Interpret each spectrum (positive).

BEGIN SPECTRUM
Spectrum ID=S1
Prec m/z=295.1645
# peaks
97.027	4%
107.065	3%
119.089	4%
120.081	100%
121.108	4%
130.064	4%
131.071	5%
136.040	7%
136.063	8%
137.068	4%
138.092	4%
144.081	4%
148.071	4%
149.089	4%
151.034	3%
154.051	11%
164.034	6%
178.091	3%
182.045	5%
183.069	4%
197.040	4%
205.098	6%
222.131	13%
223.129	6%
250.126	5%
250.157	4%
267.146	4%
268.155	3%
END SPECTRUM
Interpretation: Ranked ion formulas (unconfirmed): C15H23N2O4+, score 0.77. Top candidate: [M+H]+ of C15H22N2O4. Assuming C15H23N2O4+: fragments: 205.098 C11H13N2O2+, 182.045 C8H8NO4+, 164.034 C8H6NO3+, 154.051 C7H8NO3+, 144.081 C10H10N+, 136.040 C7H6NO2+, 131.071 C6H11O3+, 120.081 C8H10N+. Retention 9.7 min.

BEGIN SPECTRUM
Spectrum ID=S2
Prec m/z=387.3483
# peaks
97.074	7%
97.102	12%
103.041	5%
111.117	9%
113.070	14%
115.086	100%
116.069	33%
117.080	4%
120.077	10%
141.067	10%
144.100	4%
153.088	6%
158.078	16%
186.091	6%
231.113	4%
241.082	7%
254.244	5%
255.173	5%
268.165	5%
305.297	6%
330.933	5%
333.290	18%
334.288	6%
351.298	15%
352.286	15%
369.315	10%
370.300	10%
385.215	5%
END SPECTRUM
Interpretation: Small ions: 116.069 C5H10NO2+, 115.086 C5H11N2O+, 111.117 C8H15+, 97.102 C7H13+. Retention 9.7 min.

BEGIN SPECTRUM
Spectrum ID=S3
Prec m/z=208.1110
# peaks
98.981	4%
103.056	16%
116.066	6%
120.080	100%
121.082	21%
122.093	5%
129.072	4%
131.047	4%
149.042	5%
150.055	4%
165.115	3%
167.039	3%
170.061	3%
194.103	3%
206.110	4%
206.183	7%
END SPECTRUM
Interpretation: Ranked ion formulas (unconfirmed): C15H14N+, score 0.49. Retention 9.8 min.

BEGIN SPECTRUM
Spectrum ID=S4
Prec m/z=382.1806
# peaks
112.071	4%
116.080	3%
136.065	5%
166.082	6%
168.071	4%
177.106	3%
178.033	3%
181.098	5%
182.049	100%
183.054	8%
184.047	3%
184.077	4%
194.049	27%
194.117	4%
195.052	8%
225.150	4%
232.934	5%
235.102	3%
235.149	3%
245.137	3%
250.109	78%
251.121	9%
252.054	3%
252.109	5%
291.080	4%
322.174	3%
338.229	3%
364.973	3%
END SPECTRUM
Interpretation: Ranked ion formulas (unconfirmed): C18H28N3O4S+, score 0.13. Retention 9.9 min.

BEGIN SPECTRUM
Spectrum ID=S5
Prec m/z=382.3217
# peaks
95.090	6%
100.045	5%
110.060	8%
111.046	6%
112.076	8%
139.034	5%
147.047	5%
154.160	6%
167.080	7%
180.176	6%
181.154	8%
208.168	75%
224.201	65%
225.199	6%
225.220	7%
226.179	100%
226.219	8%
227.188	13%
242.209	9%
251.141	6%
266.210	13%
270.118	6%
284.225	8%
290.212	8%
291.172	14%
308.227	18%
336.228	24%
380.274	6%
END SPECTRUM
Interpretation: Small ions: 154.160 C10H20N+, 111.046 C6H7O2+. Retention 11.0 min.

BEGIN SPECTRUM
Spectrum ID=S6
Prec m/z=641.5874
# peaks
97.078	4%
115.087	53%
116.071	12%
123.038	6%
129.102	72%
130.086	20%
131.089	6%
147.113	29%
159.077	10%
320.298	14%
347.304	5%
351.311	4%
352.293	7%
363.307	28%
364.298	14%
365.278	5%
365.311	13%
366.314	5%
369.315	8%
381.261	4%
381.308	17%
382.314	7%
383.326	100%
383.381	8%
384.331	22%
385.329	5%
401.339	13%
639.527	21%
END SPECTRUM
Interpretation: Small ions: 116.071 C5H10NO2+, 115.087 C5H11N2O+. Retention 11.2 min.

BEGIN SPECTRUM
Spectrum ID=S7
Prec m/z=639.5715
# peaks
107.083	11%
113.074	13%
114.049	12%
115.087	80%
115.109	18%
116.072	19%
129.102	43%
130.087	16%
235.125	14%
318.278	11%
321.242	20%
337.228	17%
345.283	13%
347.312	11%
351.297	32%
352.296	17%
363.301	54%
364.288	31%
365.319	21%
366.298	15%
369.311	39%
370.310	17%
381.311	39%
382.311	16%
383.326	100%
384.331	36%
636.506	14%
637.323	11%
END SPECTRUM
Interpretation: Small ions: 116.072 C5H10NO2+, 115.087 C5H11N2O+. Retention 11.2 min.

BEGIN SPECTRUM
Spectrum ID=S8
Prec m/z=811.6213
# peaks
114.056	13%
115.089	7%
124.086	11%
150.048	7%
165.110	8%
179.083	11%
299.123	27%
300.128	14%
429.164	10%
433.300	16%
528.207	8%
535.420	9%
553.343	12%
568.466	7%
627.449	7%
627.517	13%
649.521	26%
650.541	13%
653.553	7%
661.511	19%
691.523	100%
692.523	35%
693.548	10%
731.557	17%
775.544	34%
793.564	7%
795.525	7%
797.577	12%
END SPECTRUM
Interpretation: Small ions: 115.089 C5H11N2O+, 114.056 C5H8NO2+. Retention 11.3 min.

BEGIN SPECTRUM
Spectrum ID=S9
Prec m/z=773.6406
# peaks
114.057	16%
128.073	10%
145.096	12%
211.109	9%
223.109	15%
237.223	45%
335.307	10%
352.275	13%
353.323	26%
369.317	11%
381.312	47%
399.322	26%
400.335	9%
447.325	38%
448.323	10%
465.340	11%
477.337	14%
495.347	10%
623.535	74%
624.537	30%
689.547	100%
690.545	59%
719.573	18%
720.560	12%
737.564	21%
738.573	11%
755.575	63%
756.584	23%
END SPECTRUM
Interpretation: Small ions: 145.096 C6H13N2O2+. Retention 11.6 min.

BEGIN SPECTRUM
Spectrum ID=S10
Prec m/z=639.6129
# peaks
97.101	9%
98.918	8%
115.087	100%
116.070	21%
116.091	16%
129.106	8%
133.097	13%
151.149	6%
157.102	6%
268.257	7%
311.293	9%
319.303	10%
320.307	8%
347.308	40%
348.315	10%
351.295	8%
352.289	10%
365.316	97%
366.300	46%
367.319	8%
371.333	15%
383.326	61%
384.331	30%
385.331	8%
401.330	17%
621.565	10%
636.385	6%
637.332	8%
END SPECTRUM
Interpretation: Small ions: 151.149 C11H19+, 116.070 C5H10NO2+, 115.087 C5H11N2O+, 97.101 C7H13+. Retention 12.1 min.

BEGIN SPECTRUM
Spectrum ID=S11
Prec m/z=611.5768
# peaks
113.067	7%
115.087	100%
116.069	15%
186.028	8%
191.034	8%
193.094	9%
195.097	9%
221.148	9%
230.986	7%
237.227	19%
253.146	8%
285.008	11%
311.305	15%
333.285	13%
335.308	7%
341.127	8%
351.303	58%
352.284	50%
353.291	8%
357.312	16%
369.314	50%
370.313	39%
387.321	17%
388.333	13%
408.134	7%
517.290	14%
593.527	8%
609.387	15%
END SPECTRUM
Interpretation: Small ions: 116.069 C5H10NO2+, 115.087 C5H11N2O+. Retention 12.2 min.

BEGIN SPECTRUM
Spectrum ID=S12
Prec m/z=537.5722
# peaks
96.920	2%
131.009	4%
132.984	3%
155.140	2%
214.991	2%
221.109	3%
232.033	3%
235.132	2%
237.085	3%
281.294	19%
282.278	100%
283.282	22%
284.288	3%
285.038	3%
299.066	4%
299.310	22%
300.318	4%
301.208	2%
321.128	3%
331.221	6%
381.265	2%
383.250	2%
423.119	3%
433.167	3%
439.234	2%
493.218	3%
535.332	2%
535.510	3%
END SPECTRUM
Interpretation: Ranked ion formulas (unconfirmed): C35H73N2O+, score 0.13. Retention 12.6 min.

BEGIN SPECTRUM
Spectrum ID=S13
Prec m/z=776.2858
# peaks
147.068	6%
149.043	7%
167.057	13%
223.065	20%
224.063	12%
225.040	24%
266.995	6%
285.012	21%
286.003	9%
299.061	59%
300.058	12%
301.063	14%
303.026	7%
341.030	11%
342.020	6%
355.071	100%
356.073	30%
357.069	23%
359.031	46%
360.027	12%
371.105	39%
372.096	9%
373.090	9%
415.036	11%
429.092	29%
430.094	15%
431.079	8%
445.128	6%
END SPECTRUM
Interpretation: Reads as siloxane background ion. Retention 12.7 min.

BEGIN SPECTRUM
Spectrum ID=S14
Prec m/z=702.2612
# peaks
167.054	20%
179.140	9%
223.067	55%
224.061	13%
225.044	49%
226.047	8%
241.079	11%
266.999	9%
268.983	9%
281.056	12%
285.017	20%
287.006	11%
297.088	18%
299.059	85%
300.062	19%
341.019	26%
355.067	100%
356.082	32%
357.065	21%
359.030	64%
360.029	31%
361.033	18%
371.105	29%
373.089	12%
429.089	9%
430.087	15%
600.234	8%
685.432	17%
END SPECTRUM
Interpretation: Reads as siloxane background ion. A better scan would help confirm this. Retention 12.8 min.

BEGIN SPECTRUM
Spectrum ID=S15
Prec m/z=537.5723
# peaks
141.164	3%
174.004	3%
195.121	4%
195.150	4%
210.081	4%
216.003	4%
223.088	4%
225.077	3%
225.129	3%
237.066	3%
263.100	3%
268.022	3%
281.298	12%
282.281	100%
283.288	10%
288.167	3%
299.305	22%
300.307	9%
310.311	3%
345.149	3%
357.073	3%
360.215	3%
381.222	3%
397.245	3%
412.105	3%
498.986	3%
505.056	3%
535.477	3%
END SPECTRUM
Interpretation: Ranked ion formulas (unconfirmed): C35H73N2O+, score 0.39. Retention 13.2 min.

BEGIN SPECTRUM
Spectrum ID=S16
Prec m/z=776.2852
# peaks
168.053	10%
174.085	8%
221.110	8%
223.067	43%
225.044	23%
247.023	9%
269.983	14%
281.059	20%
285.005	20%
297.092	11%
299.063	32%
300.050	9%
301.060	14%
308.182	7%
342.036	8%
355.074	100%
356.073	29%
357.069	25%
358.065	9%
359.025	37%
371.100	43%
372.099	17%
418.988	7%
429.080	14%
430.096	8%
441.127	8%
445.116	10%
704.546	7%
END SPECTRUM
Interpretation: Reads as siloxane background ion. A better scan would help confirm this. Retention 13.3 min.

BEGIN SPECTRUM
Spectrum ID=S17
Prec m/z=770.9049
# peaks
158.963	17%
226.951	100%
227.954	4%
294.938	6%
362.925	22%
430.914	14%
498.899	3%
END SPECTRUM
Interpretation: Reads as salt cluster ion (C12H22O20P2Na8K+). Retention 14.2 min.

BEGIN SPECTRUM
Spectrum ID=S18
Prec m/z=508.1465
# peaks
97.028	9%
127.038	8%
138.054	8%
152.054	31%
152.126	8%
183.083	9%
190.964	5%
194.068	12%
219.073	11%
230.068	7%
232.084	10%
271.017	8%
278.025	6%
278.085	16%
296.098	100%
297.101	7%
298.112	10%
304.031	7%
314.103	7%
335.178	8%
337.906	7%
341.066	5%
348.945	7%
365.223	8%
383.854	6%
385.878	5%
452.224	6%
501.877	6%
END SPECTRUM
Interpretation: Best ion formula, uncertain: C23H26NO12+. Retention 16.9 min.
Fragment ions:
  97.028 C5H5O2+
  127.038 C6H7O3+
  138.054 C7H8NO2+
  152.054 C4H10NO5+
  194.068 C6H12NO6+
  230.068 C9H12NO6+
  232.084 C9H14NO6+
  296.098 C10H18NO9+
  304.031 C10H10NO10+
  314.103 C17H16NO5+
  341.066 C18H13O7+

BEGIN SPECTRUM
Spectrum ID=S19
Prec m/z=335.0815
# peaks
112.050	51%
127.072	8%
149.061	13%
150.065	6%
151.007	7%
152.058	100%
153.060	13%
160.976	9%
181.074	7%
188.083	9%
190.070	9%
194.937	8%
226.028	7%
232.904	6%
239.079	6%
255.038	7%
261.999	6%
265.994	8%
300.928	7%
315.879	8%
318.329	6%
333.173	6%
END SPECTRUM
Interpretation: Ranked ion formulas (unconfirmed): C14H15N4O4S+, score 0.18. Retention 17.0 min.

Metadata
Study organism: Colostethus panamansis
Acquired on: maXis
Extract: ethyl acetate
Medium: R2A broth
Setting: ventral skin
Data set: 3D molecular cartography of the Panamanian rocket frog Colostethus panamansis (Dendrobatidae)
